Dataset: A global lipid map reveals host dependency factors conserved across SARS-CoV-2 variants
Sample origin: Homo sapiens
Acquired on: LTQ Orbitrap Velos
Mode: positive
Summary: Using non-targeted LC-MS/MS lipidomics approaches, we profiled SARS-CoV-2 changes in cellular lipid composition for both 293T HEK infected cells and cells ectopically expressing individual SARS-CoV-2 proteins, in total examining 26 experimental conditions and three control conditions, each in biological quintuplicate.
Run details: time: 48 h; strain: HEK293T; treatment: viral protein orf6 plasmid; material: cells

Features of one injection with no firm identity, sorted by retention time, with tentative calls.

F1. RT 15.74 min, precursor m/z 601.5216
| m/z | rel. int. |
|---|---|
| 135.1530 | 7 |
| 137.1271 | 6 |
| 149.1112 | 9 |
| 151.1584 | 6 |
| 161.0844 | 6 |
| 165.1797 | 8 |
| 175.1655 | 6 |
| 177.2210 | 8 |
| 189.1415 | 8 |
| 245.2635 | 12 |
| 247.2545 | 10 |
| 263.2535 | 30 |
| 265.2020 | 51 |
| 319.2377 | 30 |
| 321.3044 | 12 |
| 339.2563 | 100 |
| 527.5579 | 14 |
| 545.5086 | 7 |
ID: Ion formula probably C39H69O4+. This scan alone may not settle the call. Some main peaks are unassigned, so the spectrum may be mixed.

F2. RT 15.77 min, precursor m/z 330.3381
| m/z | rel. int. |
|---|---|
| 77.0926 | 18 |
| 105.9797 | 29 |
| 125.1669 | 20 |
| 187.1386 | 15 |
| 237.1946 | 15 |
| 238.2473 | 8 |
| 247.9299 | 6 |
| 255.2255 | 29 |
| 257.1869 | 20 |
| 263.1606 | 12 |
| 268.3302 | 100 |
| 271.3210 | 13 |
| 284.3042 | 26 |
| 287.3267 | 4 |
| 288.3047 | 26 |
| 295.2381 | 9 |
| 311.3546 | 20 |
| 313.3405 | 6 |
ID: Ion formula probably C20H44NO2+. Some main peaks are unassigned, so the spectrum may be mixed.

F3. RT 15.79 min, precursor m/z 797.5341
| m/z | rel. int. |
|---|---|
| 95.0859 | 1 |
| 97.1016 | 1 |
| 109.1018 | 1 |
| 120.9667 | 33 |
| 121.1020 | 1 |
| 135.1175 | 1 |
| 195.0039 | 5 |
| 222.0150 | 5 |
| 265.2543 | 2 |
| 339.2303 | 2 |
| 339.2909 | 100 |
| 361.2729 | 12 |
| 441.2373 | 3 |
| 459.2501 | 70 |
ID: Ion formula probably C42H79NaO10P+.

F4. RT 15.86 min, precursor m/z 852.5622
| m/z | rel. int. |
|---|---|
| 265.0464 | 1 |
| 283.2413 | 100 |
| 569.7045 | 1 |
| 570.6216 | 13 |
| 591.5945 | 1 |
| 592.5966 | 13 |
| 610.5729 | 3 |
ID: Ion formula probably C43H83NO13P+. This scan alone may not settle the call.

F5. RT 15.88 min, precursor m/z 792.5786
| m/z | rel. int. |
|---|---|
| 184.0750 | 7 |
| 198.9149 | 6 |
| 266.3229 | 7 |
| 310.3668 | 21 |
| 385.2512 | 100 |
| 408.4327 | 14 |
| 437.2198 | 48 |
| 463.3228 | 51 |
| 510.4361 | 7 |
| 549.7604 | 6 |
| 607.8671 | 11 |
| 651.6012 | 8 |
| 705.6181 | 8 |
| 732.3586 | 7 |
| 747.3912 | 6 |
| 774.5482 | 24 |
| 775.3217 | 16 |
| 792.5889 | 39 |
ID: Ion formula probably C42H83NO10P+. Confidence 0.66.

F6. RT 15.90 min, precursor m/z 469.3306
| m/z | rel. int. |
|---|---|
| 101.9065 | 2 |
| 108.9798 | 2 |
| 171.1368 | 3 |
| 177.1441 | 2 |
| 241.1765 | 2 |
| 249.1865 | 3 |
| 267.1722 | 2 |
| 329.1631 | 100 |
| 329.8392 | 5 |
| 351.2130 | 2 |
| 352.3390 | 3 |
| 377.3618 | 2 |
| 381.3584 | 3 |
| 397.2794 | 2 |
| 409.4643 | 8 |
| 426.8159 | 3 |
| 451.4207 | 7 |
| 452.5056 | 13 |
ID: Ion formula probably C28H46NaO4+. This ion alone may not settle the call. Some main peaks are unassigned, so the spectrum may be mixed.

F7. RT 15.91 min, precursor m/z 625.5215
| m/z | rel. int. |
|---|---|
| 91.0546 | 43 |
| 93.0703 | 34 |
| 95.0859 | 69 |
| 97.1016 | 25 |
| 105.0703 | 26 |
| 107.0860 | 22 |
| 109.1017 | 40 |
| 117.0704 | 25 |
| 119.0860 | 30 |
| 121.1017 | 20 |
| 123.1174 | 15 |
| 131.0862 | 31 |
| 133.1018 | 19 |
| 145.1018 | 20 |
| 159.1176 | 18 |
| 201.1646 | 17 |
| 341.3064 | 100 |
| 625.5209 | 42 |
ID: Ion formula probably C41H69O4+.

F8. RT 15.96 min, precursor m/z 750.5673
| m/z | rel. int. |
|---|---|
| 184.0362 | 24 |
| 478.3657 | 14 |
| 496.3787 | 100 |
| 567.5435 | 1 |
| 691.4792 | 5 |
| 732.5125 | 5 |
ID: Tentatively the lipid PC 32:0;O (C40H80NO9P, [M+H]+). This scan alone may not settle the call. Confidence 0.54.

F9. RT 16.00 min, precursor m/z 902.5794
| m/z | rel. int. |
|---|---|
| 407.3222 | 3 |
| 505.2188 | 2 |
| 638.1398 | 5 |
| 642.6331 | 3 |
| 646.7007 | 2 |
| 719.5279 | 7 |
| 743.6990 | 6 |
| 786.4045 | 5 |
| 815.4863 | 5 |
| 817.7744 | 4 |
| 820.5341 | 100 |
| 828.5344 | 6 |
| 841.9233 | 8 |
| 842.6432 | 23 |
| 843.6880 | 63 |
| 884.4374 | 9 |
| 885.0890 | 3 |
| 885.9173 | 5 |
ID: Ion formula probably C47H85NO13P+. This scan alone may not settle the call.

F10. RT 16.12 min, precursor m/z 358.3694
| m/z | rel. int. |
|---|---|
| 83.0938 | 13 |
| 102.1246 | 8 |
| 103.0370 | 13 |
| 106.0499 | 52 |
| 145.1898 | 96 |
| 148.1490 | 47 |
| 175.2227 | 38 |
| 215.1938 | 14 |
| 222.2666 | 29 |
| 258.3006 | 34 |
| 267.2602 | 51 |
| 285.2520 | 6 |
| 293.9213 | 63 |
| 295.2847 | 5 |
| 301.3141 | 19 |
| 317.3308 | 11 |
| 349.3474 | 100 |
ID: Ion formula probably C22H48NO2+. Some main peaks are unassigned, so the spectrum may be mixed.

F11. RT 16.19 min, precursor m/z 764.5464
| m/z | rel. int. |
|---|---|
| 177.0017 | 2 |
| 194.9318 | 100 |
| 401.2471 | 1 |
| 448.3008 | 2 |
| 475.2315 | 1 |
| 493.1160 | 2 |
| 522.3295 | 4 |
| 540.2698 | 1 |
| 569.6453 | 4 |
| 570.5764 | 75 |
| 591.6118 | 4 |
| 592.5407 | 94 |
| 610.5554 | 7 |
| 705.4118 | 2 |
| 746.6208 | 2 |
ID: Ion formula probably C40H79NO10P+. This scan alone may not settle the call.

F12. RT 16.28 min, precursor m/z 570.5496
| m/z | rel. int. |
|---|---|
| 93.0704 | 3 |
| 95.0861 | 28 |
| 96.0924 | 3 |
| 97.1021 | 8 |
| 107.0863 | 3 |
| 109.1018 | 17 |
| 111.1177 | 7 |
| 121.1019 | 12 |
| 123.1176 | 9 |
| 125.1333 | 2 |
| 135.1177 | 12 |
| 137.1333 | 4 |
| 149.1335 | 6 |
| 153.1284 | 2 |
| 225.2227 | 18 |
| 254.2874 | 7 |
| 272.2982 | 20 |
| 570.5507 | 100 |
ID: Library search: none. Formula: undetermined. By mass alone: 149.1335 C11H17+, 135.1177 C10H15+, 123.1176 C9H15+, 121.1019 C9H13+, 111.1177 C8H15+, 109.1018 C8H13+, 97.1021 C7H13+, 95.0861 C7H11+.

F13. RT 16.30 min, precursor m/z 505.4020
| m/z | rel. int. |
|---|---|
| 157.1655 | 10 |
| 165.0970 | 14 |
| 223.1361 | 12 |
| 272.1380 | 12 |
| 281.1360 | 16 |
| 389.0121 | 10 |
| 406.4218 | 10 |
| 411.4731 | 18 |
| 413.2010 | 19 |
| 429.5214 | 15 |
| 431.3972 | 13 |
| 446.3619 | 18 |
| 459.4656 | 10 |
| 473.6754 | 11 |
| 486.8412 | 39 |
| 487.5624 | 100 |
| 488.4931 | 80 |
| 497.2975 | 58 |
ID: Ion formula probably C30H53N2O4+. This scan alone may not settle the call. Some main peaks are unassigned, so the spectrum may be mixed.

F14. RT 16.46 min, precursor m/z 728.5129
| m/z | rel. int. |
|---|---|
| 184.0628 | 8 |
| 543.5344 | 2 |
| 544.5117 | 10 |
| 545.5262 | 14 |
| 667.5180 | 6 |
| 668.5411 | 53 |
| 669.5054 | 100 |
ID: Ion formula probably C38H74NNaO8P+. What was isolated is the M+2 isotope of that ion.

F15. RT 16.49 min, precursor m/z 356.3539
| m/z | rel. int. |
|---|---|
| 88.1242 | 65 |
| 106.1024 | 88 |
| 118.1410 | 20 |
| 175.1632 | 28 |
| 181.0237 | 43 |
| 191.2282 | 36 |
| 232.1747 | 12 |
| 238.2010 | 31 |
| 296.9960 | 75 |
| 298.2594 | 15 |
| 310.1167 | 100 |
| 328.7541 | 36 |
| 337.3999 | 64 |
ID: Ion formula probably C22H46NO2+. Some main peaks are unassigned, so the spectrum may be mixed.

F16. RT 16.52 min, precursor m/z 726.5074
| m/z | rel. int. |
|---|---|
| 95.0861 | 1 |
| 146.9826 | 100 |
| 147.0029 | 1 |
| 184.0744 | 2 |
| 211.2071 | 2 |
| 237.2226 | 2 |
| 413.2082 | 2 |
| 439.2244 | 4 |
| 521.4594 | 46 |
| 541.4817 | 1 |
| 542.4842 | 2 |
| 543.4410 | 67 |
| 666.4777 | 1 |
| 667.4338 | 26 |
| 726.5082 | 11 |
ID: C38H74NNaO8P+; most likely C38H74NO8P as [M+Na]+. No structure assigned. Likely class: Glycerophospholipids. Confidence 0.87.

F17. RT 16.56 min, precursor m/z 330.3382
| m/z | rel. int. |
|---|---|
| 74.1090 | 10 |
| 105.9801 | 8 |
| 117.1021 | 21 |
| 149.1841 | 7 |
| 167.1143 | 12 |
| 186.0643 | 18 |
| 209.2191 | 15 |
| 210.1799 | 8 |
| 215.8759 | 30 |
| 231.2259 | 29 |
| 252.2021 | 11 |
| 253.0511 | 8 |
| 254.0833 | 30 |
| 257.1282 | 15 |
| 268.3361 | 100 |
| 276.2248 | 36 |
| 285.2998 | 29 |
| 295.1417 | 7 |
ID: Ion formula probably C20H44NO2+. This scan alone may not settle the call. Some main peaks are unassigned, so the spectrum may be mixed.

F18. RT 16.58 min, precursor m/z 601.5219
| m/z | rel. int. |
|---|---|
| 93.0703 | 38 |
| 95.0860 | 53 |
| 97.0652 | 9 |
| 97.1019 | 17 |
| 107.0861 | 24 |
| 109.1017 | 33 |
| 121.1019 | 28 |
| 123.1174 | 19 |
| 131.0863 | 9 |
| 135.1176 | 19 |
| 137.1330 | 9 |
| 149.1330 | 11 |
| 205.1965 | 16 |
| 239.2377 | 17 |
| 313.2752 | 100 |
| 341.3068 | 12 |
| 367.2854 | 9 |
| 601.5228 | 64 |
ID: Ion formula probably C39H69O4+.

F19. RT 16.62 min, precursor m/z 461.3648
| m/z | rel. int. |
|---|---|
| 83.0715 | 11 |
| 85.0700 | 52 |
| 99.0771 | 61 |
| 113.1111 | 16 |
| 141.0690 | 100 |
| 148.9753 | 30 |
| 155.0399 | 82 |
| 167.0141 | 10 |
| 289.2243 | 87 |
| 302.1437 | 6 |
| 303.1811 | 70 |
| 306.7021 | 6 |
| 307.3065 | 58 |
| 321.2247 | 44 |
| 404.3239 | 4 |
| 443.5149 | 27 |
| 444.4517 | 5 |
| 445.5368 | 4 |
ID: Ion formula C29H49O4+; adduct and structure open. This scan alone may not settle the call. Some main peaks are unassigned, so the spectrum may be mixed.

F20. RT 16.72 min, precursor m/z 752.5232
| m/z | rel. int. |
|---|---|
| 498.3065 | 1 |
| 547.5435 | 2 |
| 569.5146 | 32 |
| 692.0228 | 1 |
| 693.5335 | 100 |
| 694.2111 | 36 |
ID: Ion formula C40H76NNaO8P+; adduct and structure open. This scan alone may not settle the call.

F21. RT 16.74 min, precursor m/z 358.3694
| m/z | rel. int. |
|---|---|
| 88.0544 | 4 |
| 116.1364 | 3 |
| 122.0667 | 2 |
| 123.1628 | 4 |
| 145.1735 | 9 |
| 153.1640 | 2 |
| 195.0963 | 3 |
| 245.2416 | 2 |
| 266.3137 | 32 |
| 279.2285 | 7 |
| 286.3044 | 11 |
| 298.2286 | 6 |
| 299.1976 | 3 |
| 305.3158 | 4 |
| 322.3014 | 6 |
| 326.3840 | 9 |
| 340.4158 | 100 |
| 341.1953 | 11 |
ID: Ion formula C22H48NO2+; adduct and structure open.

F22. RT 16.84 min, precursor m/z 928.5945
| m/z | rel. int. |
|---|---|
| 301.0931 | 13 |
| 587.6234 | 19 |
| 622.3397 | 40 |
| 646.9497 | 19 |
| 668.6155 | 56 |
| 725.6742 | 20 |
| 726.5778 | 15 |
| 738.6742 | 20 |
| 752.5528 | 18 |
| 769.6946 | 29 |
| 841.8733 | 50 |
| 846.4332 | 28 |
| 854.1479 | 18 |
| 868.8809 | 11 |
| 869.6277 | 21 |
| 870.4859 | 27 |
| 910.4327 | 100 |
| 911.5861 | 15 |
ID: Ion formula probably C49H87NO13P+. This scan alone may not settle the call.

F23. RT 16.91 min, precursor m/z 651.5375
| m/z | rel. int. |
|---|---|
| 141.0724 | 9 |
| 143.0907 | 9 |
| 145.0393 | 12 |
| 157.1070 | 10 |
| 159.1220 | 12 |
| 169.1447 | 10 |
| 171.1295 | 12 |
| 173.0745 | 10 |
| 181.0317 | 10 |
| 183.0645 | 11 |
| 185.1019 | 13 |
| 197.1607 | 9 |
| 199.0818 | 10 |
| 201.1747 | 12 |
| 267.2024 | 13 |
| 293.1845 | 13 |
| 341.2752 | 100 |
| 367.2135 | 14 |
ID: Ion formula probably C43H71O4+. This scan alone may not settle the call. Some main peaks are unassigned, so the spectrum may be mixed.

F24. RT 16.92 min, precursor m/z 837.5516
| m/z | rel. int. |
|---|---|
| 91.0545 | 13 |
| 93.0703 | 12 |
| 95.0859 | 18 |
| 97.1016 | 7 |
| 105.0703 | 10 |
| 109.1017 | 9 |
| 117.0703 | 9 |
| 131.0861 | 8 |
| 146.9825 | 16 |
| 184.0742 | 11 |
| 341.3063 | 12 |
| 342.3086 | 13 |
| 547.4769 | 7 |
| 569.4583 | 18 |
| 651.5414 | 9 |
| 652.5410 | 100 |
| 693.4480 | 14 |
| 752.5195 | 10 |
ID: Ion formula C46H79NO10P+; adduct and structure open. What was isolated is the M+1 isotope of that ion.

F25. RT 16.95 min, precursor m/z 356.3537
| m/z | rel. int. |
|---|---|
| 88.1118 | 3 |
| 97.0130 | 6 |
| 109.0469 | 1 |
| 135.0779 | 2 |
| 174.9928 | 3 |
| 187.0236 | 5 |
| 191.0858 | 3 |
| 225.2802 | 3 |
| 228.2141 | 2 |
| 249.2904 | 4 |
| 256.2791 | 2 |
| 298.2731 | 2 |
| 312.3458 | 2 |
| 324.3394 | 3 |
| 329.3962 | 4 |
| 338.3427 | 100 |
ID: C22H46NO2+; most likely C22H45NO2 as [M+H]+. No structure assigned. Confidence 0.84.
